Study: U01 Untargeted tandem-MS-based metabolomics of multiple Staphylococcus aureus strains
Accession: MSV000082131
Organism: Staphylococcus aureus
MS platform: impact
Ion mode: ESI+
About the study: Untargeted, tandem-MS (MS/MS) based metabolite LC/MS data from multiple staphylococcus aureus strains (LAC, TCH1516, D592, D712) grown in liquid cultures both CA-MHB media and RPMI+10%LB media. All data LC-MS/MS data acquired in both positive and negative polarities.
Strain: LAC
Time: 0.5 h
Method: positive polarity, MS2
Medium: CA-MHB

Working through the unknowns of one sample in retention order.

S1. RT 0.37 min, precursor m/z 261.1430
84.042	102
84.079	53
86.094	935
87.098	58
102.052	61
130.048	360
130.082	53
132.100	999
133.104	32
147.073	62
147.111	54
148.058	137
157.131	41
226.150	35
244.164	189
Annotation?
Composition C11H21N2O5+; not identified further. A better scan would help confirm this.

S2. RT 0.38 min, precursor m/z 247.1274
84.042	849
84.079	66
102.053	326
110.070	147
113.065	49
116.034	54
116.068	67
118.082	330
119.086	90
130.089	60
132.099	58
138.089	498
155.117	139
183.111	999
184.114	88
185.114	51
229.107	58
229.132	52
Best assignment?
Composition C10H19N2O5+; not identified further. A better scan would help confirm this.

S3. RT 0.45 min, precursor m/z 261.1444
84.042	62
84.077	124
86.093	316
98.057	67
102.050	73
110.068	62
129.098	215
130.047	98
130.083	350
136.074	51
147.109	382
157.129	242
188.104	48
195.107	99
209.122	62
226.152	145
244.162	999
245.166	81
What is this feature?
Composition C11H21N2O5+; not identified further. A better scan would help confirm this. Some main peaks are unassigned, so the spectrum may be mixed.

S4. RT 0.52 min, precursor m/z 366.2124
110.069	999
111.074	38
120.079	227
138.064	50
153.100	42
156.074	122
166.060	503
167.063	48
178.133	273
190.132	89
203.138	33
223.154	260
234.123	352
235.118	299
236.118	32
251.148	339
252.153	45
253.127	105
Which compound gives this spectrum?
C17H28N5O4+; most likely C17H27N5O4 as [M+H]+. No structure assigned.
Ranked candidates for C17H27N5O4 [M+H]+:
  0.47 CC(C)CC(N)C(=O)NC(Cc1cnc[nH]1)C(=O)N1CCCC1C(=O)O
  0.11 CCC(C)C(N)C(=O)NC(Cc1cnc[nH]1)C(=O)N1CCCC1C(=O)O
  0.42 none of these
Fragment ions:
  138.064 C6H8N3O+
  166.060 C7H8N3O2+
  178.133 C10H16N3+
  190.132 C11H16N3+
  223.154 C11H19N4O+
  234.123 C12H16N3O2+
  235.118 C11H15N4O2+
  251.148 C12H19N4O2+
  253.127 C11H17N4O3+

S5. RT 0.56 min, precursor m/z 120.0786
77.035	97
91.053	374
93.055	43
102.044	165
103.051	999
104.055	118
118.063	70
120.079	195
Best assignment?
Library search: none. Candidate ion formulas, none certain: C6H11NNa+ (score 0.13, explains 68%). Precursor loses NH3 to 103.051.

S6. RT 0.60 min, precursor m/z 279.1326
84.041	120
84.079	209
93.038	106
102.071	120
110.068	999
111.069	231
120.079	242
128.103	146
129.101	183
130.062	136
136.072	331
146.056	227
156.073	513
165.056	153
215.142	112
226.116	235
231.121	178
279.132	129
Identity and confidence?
Composition C14H19N2O4+; not identified further. A better scan would help confirm this.

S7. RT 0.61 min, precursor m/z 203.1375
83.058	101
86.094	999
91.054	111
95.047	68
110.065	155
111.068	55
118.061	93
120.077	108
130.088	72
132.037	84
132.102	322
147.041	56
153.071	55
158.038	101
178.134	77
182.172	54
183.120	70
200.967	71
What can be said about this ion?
Composition C9H19N2O3+; not identified further. A better scan would help confirm this. Some main peaks are unassigned, so the spectrum may be mixed.

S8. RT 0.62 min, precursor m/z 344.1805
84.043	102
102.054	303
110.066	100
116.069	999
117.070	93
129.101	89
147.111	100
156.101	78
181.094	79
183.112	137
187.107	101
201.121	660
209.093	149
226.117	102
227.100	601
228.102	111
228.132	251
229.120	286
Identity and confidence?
[M+H]+ of C15H25N3O6; a weak lead is Val-Glu-Pro, CC(C)C(N)C(=O)NC(CCC(=O)O)C(=O)N1CCCC1C(=O)O or something close to it. Class: Carboxylic acids and derivatives.
Ranked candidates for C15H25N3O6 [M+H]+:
  0.60 Val-Glu-Pro, CC(C)C(N)C(=O)NC(CCC(=O)O)C(=O)N1CCCC1C(=O)O
  0.07 Glu-Val-Pro, CC(C)C(NC(=O)C(N)CCC(=O)O)C(=O)N1CCCC1C(=O)O
  0.33 none of these
Fragment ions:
  84.043 C4H6NO+
  102.054 C4H8NO2+
  116.069 C5H10NO2+
  129.101 C6H13N2O+
  147.111 C6H15N2O2+
  156.101 C8H14NO2+
  183.112 C9H15N2O2+
  187.107 C8H15N2O3+
  201.121 C9H17N2O3+
  226.117 C10H16N3O3+
  227.100 C10H15N2O4+
  228.132 C10H18N3O3+

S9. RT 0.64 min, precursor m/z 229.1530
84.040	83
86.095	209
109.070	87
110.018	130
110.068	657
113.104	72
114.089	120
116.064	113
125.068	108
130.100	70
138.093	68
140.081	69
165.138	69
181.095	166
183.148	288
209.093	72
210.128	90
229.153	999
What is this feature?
Composition C11H21N2O3+; not identified further. A better scan would help confirm this.

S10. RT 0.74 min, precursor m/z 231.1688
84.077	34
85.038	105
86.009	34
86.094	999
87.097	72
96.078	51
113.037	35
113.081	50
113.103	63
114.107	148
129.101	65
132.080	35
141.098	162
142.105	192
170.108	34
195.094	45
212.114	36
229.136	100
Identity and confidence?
Composition C11H23N2O3+; not identified further. A better scan would help confirm this. Some main peaks are unassigned, so the spectrum may be mixed.

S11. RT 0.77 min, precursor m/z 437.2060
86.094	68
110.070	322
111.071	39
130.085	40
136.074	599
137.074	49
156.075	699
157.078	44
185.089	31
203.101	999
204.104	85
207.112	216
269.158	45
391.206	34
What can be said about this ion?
C20H29N4O7+; most likely C20H28N4O7 as [M+H]+. No structure assigned. A better scan would help confirm this.
Ranked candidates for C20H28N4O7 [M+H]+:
  0.10 CC(NC(=O)C(N)Cc1ccc(O)cc1)C(=O)N1CCCC1C(=O)NC(CO)C(=O)O (in silico)
  0.90 none of these
Fragment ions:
  110.070 C5H8N3+
  136.074 C8H10NO+
  156.075 C6H10N3O2+
  203.101 C8H15N2O4+
  207.112 C11H15N2O2+

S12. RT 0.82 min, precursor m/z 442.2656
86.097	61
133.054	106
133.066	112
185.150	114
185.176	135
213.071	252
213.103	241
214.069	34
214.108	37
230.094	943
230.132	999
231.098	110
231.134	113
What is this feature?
C20H36N5O6+; most likely C20H35N5O6 as [M+H]+. No structure assigned. A better scan would help confirm this.
Ranked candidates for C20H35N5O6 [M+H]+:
  0.09 CCC(C)C(N)C(=O)NC(C(=O)N1CCCC1C(=O)NC(CC(N)=O)C(=O)O)C(C)C (in silico)
  0.06 CC(C)CC(N)C(=O)NC(C(=O)N1CCCC1C(=O)NC(CC(N)=O)C(=O)O)C(C)C (in silico)
  0.85 none of these
Fragment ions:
  86.097 C5H12N+
  213.103 C13H13N2O+
  230.094 C17H12N+

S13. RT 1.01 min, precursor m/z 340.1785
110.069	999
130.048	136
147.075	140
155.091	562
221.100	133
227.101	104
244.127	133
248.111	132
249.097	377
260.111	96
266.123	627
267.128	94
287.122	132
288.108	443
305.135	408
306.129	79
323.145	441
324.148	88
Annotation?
Reads as metal adduct ion.

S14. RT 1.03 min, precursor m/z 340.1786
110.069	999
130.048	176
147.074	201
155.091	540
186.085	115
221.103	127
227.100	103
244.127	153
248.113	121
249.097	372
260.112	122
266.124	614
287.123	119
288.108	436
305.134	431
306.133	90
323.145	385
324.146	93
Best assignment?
Reads as metal adduct ion.

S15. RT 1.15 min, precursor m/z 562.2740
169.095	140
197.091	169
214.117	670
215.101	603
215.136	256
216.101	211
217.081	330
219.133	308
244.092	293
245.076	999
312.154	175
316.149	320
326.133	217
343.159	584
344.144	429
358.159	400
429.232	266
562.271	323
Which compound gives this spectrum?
C23H40N5O11+; most likely C23H39N5O11 as [M+H]+. No structure assigned.
Fragment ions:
  169.095 C8H13N2O2+
  197.091 C9H13N2O3+
  214.117 C9H16N3O3+
  215.101 C9H15N2O4+
  216.101 C13H14NO2+
  217.081 C8H13N2O5+
  219.133 C9H19N2O4+
  244.092 C9H14N3O5+
  245.076 C9H13N2O6+
  312.154 C14H22N3O5+
  316.149 C13H22N3O6+
  326.133 C14H20N3O6+
  344.144 C14H22N3O7+
  358.159 C15H24N3O7+
  562.271 C23H40N5O11+ precursor

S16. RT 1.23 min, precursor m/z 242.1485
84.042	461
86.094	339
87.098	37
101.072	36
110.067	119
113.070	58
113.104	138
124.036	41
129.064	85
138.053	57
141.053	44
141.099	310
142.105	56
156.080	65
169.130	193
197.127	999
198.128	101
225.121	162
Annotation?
Tentative composition C11H20N3O3+. A better scan would help confirm this.

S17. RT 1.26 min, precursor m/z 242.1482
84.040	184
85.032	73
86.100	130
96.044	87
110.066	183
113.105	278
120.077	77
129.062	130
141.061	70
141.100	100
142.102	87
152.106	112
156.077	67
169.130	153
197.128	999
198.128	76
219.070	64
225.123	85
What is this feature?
C11H20N3O3+; most likely C11H19N3O3 as [M+H]+. No structure assigned. Class: Carboxylic acids and derivatives. A better scan would help confirm this.
Ranked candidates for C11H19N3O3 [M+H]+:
  0.30 CC(C)CC1NC(=O)C(CCC(N)=O)NC1=O
  0.70 none of these
Fragment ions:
  96.044 C5H6NO+
  141.100 C7H13N2O+
  152.106 C9H14NO+
  156.077 C6H10N3O2+
  197.128 C10H17N2O2+
  225.123 C11H17N2O3+

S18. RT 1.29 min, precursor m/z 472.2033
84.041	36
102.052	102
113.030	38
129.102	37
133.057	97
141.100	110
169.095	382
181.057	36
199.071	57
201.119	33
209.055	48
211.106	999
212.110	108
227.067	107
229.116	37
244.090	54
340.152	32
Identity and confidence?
Tentative composition C19H30N5O9+.
Fragment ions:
  169.095 C8H13N2O2+
  199.071 C8H11N2O4+
  209.055 C9H9N2O4+
  211.106 C10H15N2O3+
  244.090 C9H14N3O5+

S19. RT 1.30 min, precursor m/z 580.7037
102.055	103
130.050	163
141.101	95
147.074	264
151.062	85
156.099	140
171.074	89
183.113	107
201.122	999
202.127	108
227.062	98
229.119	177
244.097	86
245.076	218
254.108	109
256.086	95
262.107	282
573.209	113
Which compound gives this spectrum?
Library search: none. No confident formula. Small ions: 147.074 C5H11N2O3+, 102.055 C4H8NO2+.

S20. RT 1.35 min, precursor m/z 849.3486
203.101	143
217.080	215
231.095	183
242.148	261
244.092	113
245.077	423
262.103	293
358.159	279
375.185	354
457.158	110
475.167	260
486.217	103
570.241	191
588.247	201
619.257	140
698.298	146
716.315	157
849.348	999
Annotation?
Tentative composition C33H53N8O18+.
Fragment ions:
  203.101 C8H15N2O4+
  242.148 C11H20N3O3+
  849.348 C33H53N8O18+ precursor

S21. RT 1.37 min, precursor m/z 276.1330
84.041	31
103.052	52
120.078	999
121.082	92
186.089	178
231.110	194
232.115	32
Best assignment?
[M+H]+ of C14H17N3O3; a weak lead is Cyclo(S-Phe-S-Gln), NC(=O)CCC1NC(=O)C(Cc2ccccc2)NC1=O or something close to it. Class: Carboxylic acids and derivatives.
Ranked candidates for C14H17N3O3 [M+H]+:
  0.66 Cyclo(S-Phe-S-Gln), NC(=O)CCC1NC(=O)C(Cc2ccccc2)NC1=O
  0.34 none of these
Fragment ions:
  103.052 C8H7+
  186.089 C12H12NO+
  231.110 C13H15N2O2+

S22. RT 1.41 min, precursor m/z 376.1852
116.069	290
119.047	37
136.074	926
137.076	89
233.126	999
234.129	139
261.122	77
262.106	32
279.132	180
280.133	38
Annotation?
[M+H]+ of C19H25N3O5; a weak lead is Pro-Tyr-Pro, O=C(NC(Cc1ccc(O)cc1)C(=O)N1CCCC1C(=O)O)C1CCCN1 or something close to it. Class: Polypeptides.
Ranked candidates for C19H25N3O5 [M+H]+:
  0.64 Pro-Tyr-Pro, O=C(NC(Cc1ccc(O)cc1)C(=O)N1CCCC1C(=O)O)C1CCCN1
  0.08 Tyr-Pro-Pro, NC(Cc1ccc(O)cc1)C(=O)N1CCCC1C(=O)N1CCCC1C(=O)O
  0.28 none of these
Fragment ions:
  116.069 C5H10NO2+
  233.126 C13H17N2O2+
  261.122 C14H17N2O3+
  279.132 C14H19N2O4+

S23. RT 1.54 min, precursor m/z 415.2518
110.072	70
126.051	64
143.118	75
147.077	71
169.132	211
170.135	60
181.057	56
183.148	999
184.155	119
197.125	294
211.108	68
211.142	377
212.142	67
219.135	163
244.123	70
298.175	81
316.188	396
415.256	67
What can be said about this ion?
C19H35N4O6+; most likely C19H34N4O6 as [M+H]+. No structure assigned. Class: Polypeptides.
Fragment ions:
  143.118 C7H15N2O+
  147.077 C5H11N2O3+
  169.132 C9H17N2O+
  183.148 C10H19N2O+
  197.125 C5H17N4O4+
  211.142 C11H19N2O2+
  212.142 C15H18N+
  219.135 C9H19N2O4+
  298.175 C14H24N3O4+
  415.256 C19H35N4O6+ precursor

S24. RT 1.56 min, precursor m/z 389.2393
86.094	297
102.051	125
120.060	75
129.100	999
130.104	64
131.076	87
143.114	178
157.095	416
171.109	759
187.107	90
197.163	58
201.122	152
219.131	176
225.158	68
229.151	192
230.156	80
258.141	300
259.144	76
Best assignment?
Composition C17H33N4O6+; not identified further. A better scan would help confirm this.

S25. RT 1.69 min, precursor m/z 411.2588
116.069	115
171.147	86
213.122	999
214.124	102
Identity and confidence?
Likely CC(C)C(N)C(=O)NC(C(=O)N1CCCC1C(=O)N1CCCC1C(=O)O)C(C)C or a close isomer (C20H34N4O5, [M+H]+). Class: Polypeptides.
Ranked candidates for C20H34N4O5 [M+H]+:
  0.78 CC(C)C(N)C(=O)NC(C(=O)N1CCCC1C(=O)N1CCCC1C(=O)O)C(C)C
  0.22 none of these
Fragment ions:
  171.147 C9H19N2O+
  213.122 C10H17N2O3+
